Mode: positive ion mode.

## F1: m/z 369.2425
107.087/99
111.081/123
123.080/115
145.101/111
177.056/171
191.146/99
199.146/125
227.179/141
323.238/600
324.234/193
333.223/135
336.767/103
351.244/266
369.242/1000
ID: The ion is C24H33O3+. This scan alone may not settle the call. Elutes at 4.8 min.

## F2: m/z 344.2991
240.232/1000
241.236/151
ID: The ion is C19H39N2O3+. Class: Carboxylic acids and derivatives. The selected precursor is its M+1 isotope peak. Confidence 0.96. Elutes at 4.7 min.

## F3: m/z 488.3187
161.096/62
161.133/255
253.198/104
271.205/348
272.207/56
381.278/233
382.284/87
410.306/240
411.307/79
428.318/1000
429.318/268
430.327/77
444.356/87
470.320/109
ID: Candidate ion formulas, none certain: C29H46NO3S+ 0.28. Elutes at 4.7 min.

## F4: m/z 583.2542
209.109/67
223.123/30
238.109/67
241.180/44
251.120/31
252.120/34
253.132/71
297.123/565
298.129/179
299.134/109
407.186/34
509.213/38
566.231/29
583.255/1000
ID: C33H35N4O6+; most likely C33H34N4O6 as [M+H]+. No structure assigned. Confidence 0.76. Elutes at 4.8 min.
Annotated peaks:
- m/z 583.255 C33H35N4O6+ precursor
- m/z 407.186 C26H23N4O+ loss of C7H12O5
- m/z 299.134 C12H19N4O5+
- m/z 297.123 C17H17N2O3+
- m/z 241.180 C14H25O3+
- m/z 238.109 C15H14N2O+•
- m/z 223.123 C15H15N2+
Possible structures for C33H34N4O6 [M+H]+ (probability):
- C=CC1=C(C)C(=O)NC1=Cc1[nH]c(Cc2[nH]c3c(c2CCC(=O)O)C(C)C2=C(C=C)C(=O)NC2=C3)c(CCC(=O)O)c1C: 0.10
- something else: 0.90

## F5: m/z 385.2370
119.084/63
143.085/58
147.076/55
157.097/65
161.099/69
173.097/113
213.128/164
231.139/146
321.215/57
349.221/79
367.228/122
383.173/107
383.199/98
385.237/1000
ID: Tentative composition C24H33O4+. Elutes at 4.7 min.

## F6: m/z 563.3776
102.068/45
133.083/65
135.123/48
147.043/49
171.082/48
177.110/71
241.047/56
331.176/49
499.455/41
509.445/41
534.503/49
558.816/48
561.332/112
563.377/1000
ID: The ion is C27H56NaO10+. Another ion of the same compound would help confirm this. Elutes at 4.7 min.

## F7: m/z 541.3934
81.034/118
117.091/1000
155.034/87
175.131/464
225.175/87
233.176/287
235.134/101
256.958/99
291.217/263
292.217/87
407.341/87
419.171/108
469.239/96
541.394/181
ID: [M+H]+ of C27H56O10, probably PPG (9), CC(O)COC(C)COC(C)COC(C)COC(C)COC(C)COC(C)COC(C)COC(C)CO. Elutes at 4.7 min.

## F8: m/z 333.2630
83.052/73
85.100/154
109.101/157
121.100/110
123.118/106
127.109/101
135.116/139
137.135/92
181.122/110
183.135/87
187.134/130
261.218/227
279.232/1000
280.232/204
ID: C18H37O5+; most likely C18H36O5 as [M+H]+. No structure assigned. This scan alone may not settle the call. Confidence 0.76. Elutes at 4.8 min.
Annotated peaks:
- m/z 279.232 C18H31O2+ loss of 3 H2O
- m/z 181.122 C11H17O2+ loss of C7H20O3
- m/z 135.116 C10H15+ loss of C8H22O5
- m/z 121.100 C9H13+
- m/z 109.101 C8H13+
- m/z 85.100 C6H13+
Possible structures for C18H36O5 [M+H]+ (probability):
- Isophloionolic acid, O=C(O)CCCCCCCC(O)C(O)CCCCCCCCO: 0.13
- 9,10,13-trihydroxystearic acid, CCCCCC(O)CCC(O)C(O)CCCCCCCC(=O)O: 0.05
- 9,10,12-trihydroxyoctadecanoic acid, CCCCCCC(O)CC(O)C(O)CCCCCCCC(=O)O: 0.04
- something else: 0.78

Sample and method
Sample origin: Homo sapiens
Mass spectrometer: maXis
Study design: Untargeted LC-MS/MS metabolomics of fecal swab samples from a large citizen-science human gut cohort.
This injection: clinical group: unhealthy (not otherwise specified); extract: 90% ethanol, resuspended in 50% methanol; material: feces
Study: AmericanGut3K dataset
Tags: Fecal
